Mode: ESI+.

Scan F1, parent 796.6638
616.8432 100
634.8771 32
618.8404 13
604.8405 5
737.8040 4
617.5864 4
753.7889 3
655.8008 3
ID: The ion is C47H90NO8+. This scan alone may not settle the call. Some main peaks are unassigned, so the spectrum may be mixed. Retention 62.4 min.

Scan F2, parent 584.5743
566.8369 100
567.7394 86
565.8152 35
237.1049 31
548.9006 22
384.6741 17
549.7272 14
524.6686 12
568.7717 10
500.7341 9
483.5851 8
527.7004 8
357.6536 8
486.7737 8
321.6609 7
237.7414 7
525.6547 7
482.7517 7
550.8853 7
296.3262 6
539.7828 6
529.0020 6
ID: Likely inorganic or metal-containing ion. Retention 62.4 min.

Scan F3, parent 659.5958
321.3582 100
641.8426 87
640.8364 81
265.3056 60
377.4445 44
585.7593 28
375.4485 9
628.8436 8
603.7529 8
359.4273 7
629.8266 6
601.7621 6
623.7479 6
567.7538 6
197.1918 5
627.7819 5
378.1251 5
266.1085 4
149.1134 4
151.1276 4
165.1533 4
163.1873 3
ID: The ion is C43H79O4+. This scan alone may not settle the call. Some main peaks are unassigned, so the spectrum may be mixed. Retention 62.4 min.

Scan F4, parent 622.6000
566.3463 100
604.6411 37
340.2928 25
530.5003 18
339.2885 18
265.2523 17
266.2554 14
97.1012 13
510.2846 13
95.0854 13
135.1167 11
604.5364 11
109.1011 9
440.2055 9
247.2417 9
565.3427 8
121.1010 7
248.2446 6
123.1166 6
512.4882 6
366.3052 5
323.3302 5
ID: Low-mass fragments fit 135.1167 C10H15+, 123.1166 C9H15+, 121.1010 C9H13+, 109.1011 C8H13+, 97.1012 C7H13+, 95.0854 C7H11+. Retention 62.4 min.

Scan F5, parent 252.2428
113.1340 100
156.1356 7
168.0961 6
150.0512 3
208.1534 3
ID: The ion is C15H30N3+. This scan alone may not settle the call. Some main peaks are unassigned, so the spectrum may be mixed. Retention 62.5 min.

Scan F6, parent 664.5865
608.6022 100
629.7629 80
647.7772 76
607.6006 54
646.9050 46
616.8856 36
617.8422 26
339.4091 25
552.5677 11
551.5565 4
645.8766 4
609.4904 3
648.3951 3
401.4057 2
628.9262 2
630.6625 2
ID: Tentative composition C41H78NO5+. This scan alone may not settle the call. Some main peaks are unassigned, so the spectrum may be mixed. Retention 62.6 min.

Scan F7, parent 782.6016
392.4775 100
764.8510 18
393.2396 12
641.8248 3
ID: Tentative composition C45H85NO7P+. Some main peaks are unassigned, so the spectrum may be mixed. Retention 62.6 min.

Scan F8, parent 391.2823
149.0231 100 C8H5O3+
292.2995 73
95.0855 69 C7H11+
109.1011 37 C8H13+
93.0698 36 C7H9+
121.1010 31 C9H13+
107.0854 30 C8H11+
293.3027 26
135.1166 26 C10H15+
91.0542 15 C7H7+
123.1167 15 C9H15+
105.0699 14 C8H9+
133.1011 13 C10H13+
97.1011 13 C7H13+
119.0855 12 C9H11+
173.1323 11 C13H17+
131.0854 10 C10H11+
149.1324 9 C11H17+
147.1166 8 C11H15+
167.0338 8 C8H7O4+
159.1165 8 C12H15+
145.1009 8 C11H13+
ID: Ion C24H39O4+, likely [M+H]+ of C24H38O4; structure open. Retention 62.6 min.

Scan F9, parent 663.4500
663.4535 100 precursor
607.3908 30 C38H56O4P+
551.3284 21 C34H48O4P+
495.2651 13 C30H40O4P+
616.6434 8
401.2238 2 C24H34O3P+
457.2861 2 C28H42O3P+
264.2682 1
439.2043 1
95.0855 1
109.1011 1
ID: Likely Tris(2,4-di-tert-butylphenyl)phosphate, CC(C)(C)c1ccc(OP(=O)(Oc2ccc(C(C)(C)C)cc2C(C)(C)C)Oc2ccc(C(C)(C)C)cc2C(C)(C)C)c(C(C)(C)C)c1 or a close isomer (C42H63O4P, [M+H]+). Likely class: Organic phosphoric acids and derivatives. Retention 62.6 min.
Candidates for C42H63O4P [M+H]+, with the chance of each: Tris(2,4-di-tert-butylphenyl)phosphate, CC(C)(C)c1ccc(OP(=O)(Oc2ccc(C(C)(C)C)cc2C(C)(C)C)Oc2ccc(C(C)(C)C)cc2C(C)(C)C)c(C(C)(C)C)c1 0.38; something else 0.62

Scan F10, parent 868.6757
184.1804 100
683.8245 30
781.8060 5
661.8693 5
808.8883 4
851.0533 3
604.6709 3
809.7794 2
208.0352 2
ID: Tentative composition C50H95NO8P+. This scan alone may not settle the call. Retention 62.7 min.

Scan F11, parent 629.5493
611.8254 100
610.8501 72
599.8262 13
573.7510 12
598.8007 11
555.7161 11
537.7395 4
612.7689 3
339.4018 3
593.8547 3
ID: Likely inorganic or metal-containing ion. Retention 62.7 min.

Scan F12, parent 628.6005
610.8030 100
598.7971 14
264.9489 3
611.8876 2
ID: Likely inorganic or metal-containing ion. This scan alone may not settle the call. Retention 62.7 min.

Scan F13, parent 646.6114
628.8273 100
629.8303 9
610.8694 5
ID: The ion is C42H80NO3+. This scan alone may not settle the call. Some main peaks are unassigned, so the spectrum may be mixed. Retention 62.7 min.

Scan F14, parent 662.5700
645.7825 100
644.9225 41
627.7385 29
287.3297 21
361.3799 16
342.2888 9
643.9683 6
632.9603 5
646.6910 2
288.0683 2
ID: Likely inorganic or metal-containing ion. Retention 62.8 min.

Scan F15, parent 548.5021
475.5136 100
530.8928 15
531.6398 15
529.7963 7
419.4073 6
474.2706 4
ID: Tentative composition C35H66NO3+. This scan alone may not settle the call. Retention 62.8 min.

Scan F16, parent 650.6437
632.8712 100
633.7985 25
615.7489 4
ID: The ion is C42H84NO3+. This scan alone may not settle the call. Some main peaks are unassigned, so the spectrum may be mixed. Retention 62.8 min.

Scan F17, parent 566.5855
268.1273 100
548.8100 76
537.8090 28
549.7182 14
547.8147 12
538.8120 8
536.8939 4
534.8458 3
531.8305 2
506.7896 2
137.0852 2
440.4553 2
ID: Likely inorganic or metal-containing ion. Retention 62.8 min.

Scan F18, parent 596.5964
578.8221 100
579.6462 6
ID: Tentative composition C38H78NO3+. Some main peaks are unassigned, so the spectrum may be mixed. Retention 62.9 min.

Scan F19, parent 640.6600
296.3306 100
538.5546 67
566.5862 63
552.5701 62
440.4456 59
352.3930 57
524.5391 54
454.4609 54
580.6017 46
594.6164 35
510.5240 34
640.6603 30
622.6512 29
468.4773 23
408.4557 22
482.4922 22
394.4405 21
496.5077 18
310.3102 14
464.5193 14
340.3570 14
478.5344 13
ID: Tentative formulas, best first: C41H86NO3+ 0.85. Top candidate: [M+H]+ of C41H85NO3. If C41H86NO3+: peaks explained: 622.6512 C41H84NO2+, 594.6164 C39H80NO2+, 580.6017 C38H78NO2+, 566.5862 C37H76NO2+, 552.5701 C36H74NO2+, 538.5546 C35H72NO2+, 524.5391 C34H70NO2+, 510.5240 C33H68NO2+, 496.5077 C32H66NO2+, 482.4922 C31H64NO2+, 478.5344 C33H68N+, 468.4773 C30H62NO2+, 464.5193 C32H66N+, 454.4609 C29H60NO2+, 440.4456 C28H58NO2+, 408.4557 C28H58N+, 394.4405 C27H56N+, 352.3930 C24H50N+, 340.3570 C22H46NO+, 310.3102 C20H40NO+, 296.3306 C20H42N+. Neutral losses: H2O to 622.6512, C2H6O to 594.6164. Retention 63.0 min.

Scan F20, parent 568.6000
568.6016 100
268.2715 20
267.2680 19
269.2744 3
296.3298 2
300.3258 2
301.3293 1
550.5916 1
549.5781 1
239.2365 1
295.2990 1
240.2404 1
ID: Likely inorganic or metal-containing ion. This scan alone may not settle the call. Retention 63.0 min.

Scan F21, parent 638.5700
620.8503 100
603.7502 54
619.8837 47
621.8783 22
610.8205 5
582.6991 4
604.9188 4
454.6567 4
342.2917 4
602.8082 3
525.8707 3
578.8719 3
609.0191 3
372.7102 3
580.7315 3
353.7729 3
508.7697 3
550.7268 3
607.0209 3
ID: The ion is C39H76NO5+. This scan alone may not settle the call. Retention 63.0 min.

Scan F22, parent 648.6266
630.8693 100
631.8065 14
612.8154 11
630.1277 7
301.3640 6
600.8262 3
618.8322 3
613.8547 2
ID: Likely inorganic or metal-containing ion. Retention 63.1 min.

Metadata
Organism or sample type: Homo sapiens
MS platform: LTQ Orbitrap Velos
Time: 0 h
Method: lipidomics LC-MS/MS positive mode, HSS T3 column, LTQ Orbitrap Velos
Material: primary human airway epithelial cells
Treatment: icMERS-CoV infection
Title: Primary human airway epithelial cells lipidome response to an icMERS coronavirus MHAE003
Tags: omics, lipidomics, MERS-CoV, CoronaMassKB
